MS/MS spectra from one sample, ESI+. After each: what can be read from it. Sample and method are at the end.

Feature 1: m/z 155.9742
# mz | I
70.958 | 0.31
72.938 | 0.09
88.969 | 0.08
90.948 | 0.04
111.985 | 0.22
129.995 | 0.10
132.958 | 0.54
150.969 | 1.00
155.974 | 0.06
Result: Reads as inorganic or metal-containing ion. tR 82 s.

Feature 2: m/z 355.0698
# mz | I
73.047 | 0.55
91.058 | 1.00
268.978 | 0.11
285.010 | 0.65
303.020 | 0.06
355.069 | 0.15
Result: Reads as siloxane background ion. tR 82 s.

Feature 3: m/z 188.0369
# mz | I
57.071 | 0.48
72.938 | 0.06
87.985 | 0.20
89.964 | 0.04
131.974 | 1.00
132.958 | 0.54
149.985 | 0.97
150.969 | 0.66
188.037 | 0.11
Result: Reads as inorganic or metal-containing ion. tR 83 s.

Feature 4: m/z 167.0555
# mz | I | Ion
57.034 | 0.04 | C3H5O+
58.024 | 0.03 | 
93.071 | 0.03 | 
149.045 | 0.19 | C5H9O5+ (H2O lost)
151.024 | 0.10 | C4H7O6+ (CH4 lost)
167.056 | 1.00 | C5H11O6+ (precursor)
Result: C5H11O6+; most likely C5H10O6 as [M+H]+. No structure assigned. tR 84 s.
Chance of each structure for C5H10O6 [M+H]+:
  Xylonic acid, O=C(O)C(O)C(O)C(O)CO: 41%
  oxido-[(2R,3S,4R)-2,3,4,5-tetrahydroxypentylidene]oxidanium, [O-][O+]=CC(O)C(O)C(O)CO: 4%
  2,3-dihydroxypropyl 2,2-dihydroxyacetate, O=C(OCC(O)CO)C(O)O: 4%
  not listed: 51%

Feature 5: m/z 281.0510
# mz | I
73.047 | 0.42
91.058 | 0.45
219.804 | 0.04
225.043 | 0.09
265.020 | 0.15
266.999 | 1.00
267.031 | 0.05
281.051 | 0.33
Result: Reads as siloxane background ion. tR 86 s.

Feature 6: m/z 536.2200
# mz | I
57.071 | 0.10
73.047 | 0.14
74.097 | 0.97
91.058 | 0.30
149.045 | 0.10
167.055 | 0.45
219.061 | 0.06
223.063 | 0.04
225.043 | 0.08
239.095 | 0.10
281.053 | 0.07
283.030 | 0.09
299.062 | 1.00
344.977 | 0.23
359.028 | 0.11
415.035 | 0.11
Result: Reads as siloxane background ion. tR 87 s.

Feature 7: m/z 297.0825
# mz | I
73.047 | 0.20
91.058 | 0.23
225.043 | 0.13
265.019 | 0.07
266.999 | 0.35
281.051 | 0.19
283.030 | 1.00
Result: Probably not a sample metabolite as such: iron adduct ion, FeC10H25O4S+. tR 87 s.

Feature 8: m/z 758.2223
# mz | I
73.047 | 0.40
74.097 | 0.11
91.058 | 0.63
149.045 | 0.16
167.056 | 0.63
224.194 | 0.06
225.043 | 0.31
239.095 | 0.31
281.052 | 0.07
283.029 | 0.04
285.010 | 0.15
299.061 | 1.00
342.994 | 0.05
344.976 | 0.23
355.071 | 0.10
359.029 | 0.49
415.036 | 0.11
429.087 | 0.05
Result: Reads as siloxane background ion. tR 87 s.

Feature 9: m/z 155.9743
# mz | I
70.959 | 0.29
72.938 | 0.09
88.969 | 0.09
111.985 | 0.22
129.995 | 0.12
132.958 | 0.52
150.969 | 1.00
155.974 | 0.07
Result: Reads as inorganic or metal-containing ion. tR 87 s.

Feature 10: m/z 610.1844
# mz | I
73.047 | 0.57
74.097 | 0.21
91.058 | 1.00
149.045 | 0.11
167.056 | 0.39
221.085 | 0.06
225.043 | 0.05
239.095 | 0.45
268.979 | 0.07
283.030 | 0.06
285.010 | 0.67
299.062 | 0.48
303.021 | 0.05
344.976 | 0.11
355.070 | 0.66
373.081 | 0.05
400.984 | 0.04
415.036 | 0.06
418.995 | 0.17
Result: Reads as siloxane background ion. tR 88 s.

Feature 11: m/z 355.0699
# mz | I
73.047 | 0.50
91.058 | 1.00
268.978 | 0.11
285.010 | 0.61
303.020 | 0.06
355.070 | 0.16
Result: Reads as siloxane background ion. tR 88 s.

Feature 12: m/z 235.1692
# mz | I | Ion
57.071 | 0.27 | C4H9+
67.055 | 0.04 | C5H7+
68.014 | 0.05 | 
108.922 | 0.05 | 
179.107 | 0.32 | C11H15O2+ (C4H8 lost)
221.972 | 0.06 | 
223.828 | 0.07 | 
235.169 | 1.00 | C15H23O2+ (precursor)
Result: [M+H]+ of C15H22O2; best candidate, uncertain: 3,5-Ditert-butyl-4-hydroxybenzaldehyde, CC(C)(C)c1cc(C=O)cc(C(C)(C)C)c1O. tR 88 s.
Chance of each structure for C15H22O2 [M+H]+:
  3,5-Ditert-butyl-4-hydroxybenzaldehyde, CC(C)(C)c1cc(C=O)cc(C(C)(C)C)c1O: 52%
  3,5-Di-tert-butylsalicylaldehyde, CC(C)(C)c1cc(C=O)c(O)c(C(C)(C)C)c1: 9%
  not listed: 39%

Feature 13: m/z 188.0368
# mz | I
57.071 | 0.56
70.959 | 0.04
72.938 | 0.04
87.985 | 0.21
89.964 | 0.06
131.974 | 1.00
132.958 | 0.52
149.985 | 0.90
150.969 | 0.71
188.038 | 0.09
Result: Reads as inorganic or metal-containing ion. tR 89 s.

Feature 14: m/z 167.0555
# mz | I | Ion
107.086 | 0.06 | 
149.045 | 0.18 | C5H9O5+ (H2O lost)
149.096 | 0.03 | 
151.024 | 0.11 | C4H7O6+ (CH4 lost)
167.055 | 1.00 | C5H11O6+ (precursor)
Result: C5H11O6+; most likely C5H10O6 as [M+H]+. No structure assigned. tR 90 s.
Chance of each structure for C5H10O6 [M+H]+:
  Xylonic acid, O=C(O)C(O)C(O)C(O)CO: 28%
  not listed: 72%

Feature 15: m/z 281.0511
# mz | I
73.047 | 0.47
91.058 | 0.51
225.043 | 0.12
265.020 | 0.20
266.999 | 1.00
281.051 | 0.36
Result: Reads as siloxane background ion. tR 91 s.

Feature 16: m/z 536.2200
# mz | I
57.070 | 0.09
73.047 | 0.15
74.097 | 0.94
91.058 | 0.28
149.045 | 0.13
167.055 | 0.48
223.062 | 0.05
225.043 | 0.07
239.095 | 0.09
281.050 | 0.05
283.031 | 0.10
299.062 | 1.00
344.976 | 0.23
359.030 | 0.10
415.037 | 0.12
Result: Reads as siloxane background ion. tR 92 s.

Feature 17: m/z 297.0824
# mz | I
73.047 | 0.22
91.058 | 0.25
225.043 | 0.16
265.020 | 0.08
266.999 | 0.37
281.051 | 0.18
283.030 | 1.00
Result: Probably not a sample metabolite as such: iron adduct ion, FeC10H25O4S+. tR 92 s.

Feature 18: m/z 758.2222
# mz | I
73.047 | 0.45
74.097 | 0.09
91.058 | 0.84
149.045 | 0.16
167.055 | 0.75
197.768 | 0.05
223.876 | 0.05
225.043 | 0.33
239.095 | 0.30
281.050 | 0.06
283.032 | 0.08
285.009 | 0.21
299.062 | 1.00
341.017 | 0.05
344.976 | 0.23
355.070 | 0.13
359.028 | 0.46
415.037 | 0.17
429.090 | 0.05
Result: Reads as siloxane background ion. tR 93 s.

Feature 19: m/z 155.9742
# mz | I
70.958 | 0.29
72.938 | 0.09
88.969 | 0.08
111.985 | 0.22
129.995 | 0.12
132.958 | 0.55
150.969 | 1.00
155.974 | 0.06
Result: Reads as inorganic or metal-containing ion. tR 93 s.

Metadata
MS platform: Q Exactive HF
Method: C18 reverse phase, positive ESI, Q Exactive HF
Run type: blank
Study: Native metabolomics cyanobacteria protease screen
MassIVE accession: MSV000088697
